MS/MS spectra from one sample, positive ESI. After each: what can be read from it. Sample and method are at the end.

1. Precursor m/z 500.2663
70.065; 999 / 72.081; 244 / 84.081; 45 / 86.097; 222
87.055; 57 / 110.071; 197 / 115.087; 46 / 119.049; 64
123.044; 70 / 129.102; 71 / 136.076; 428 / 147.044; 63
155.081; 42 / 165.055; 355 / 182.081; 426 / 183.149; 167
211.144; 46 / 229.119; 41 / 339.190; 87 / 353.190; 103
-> Small ions: 136.076 C8H10NO+, 129.102 C6H13N2O+, 123.044 C7H7O2+, 110.071 C5H8N3+, 87.055 C3H7N2O+, 86.097 C5H12N+, 72.081 C4H10N+, 70.065 C4H8N+. RT = 241 s

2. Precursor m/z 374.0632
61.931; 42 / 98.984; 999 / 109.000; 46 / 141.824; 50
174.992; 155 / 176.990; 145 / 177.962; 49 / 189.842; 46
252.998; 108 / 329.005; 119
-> Ranked ion formulas (unconfirmed): C14H17NO9P+ 0.88. Top candidate: [M+H]+ of C14H16NO9P. If C14H17NO9P+: fragment formulas: 329.005 C12H10O9P+, 98.984 H4O4P+. Neutral losses: C2H7N to 329.005. RT = 584 s

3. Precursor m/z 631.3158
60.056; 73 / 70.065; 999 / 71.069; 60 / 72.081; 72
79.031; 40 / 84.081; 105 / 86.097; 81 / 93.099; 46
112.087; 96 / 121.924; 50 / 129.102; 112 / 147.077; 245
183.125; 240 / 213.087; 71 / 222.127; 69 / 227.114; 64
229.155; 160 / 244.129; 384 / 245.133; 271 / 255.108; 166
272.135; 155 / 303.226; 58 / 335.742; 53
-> Small ions: 147.077 C5H11N2O3+, 129.102 C6H13N2O+, 112.087 C5H10N3+, 86.097 C5H12N+, 84.081 C5H10N+, 72.081 C4H10N+, 70.065 C4H8N+. RT = 184 s

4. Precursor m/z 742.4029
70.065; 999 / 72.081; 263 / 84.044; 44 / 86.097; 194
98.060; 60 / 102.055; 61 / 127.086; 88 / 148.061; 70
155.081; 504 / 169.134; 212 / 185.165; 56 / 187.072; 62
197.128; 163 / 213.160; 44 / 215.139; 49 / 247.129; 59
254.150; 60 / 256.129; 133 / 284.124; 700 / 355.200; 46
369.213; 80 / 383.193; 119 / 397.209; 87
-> Ranked ion formulas (unconfirmed): C38H56N5O10+ 0.08. Small ions: 169.134 C9H17N2O+, 155.081 C7H11N2O2+, 148.061 C5H10NO4+, 102.055 C4H8NO2+, 98.060 C5H8NO+, 86.097 C5H12N+, 72.081 C4H10N+, 70.065 C4H8N+. RT = 238 s

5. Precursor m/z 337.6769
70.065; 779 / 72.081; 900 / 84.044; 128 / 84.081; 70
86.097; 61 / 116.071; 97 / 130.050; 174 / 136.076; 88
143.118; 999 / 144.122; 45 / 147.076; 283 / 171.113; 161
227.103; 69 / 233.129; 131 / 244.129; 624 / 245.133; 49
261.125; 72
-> Small ions: 136.076 C8H10NO+, 130.050 C5H8NO3+, 116.071 C5H10NO2+, 86.097 C5H12N+, 84.081 C5H10N+, 84.044 C4H6NO+, 72.081 C4H10N+, 70.065 C4H8N+. RT = 197 s

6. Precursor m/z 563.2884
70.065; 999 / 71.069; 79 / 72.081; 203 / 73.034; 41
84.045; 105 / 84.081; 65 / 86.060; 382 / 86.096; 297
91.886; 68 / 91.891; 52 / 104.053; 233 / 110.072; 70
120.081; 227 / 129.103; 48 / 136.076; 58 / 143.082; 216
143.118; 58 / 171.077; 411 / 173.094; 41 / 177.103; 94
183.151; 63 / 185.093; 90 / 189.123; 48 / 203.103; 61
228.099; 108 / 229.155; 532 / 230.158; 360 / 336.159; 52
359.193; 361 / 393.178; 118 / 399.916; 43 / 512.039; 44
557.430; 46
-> Small ions: 171.077 C7H11N2O3+, 143.118 C7H15N2O+, 143.082 C6H11N2O2+, 136.076 C8H10NO+, 120.081 C8H10N+, 86.096 C5H12N+, 86.060 C4H8NO+, 84.081 C5H10N+, 84.045 C4H6NO+, 72.081 C4H10N+, 70.065 C4H8N+. RT = 264 s

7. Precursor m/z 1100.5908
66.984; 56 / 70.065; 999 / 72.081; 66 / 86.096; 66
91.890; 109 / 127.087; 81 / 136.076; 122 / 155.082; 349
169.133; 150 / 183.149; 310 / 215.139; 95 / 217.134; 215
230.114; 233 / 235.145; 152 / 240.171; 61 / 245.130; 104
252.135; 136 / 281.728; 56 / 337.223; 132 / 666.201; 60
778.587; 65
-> Small ions: 169.133 C9H17N2O+, 155.082 C7H11N2O2+, 136.076 C8H10NO+, 127.087 C6H11N2O+, 86.096 C5H12N+, 72.081 C4H10N+, 70.065 C4H8N+. RT = 362 s

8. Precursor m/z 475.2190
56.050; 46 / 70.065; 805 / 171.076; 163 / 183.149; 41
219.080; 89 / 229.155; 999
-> Best ion formula, uncertain: C23H31N4O7+. This ion alone may not settle the call. Confidence 0.89. RT = 248 s.
Annotated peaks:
  m/z 229.155 C11H21N2O3+
  m/z 219.080 C16H11O+
  m/z 183.149 C10H19N2O+
  m/z 171.076 C7H11N2O3+
  m/z 70.065 C4H8N+
  m/z 56.050 C3H6N+

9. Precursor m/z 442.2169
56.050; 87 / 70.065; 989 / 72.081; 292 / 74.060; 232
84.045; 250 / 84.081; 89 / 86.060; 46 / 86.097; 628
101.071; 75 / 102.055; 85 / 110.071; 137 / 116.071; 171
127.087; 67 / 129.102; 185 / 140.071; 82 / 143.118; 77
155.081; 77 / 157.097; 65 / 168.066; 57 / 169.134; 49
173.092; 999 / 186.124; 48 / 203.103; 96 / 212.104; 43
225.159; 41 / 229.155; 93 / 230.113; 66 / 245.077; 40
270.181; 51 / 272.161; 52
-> Small ions: 173.092 C7H13N2O3+, 168.066 C8H10NO3+, 157.097 C7H13N2O2+, 155.081 C7H11N2O2+, 143.118 C7H15N2O+, 140.071 C7H10NO2+, 129.102 C6H13N2O+, 127.087 C6H11N2O+, 116.071 C5H10NO2+, 110.071 C5H8N3+, 102.055 C4H8NO2+, 101.071 C4H9N2O+, 86.097 C5H12N+, 84.081 C5H10N+, 84.045 C4H6NO+, 74.060 C3H8NO+, 72.081 C4H10N+, 70.065 C4H8N+, 56.050 C3H6N+. RT = 194 s

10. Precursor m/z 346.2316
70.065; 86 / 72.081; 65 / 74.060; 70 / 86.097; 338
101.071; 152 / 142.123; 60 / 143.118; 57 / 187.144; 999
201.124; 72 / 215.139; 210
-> Small ions: 143.118 C7H15N2O+, 142.123 C8H16NO+, 101.071 C4H9N2O+, 86.097 C5H12N+, 74.060 C3H8NO+, 72.081 C4H10N+, 70.065 C4H8N+. RT = 197 s

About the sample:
Mass spectrometer: Q Exactive
Preparation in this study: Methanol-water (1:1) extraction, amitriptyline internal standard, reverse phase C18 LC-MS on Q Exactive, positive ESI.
Extract: methanol-water (1:1)
Time: 0 h
Run type: medium control
Medium: diluted BHI
Setting: anaerobic
Method: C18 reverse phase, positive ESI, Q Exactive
Treatment: none (BHI only)
Study: Bacteroides thetaiotaomicron
Keywords: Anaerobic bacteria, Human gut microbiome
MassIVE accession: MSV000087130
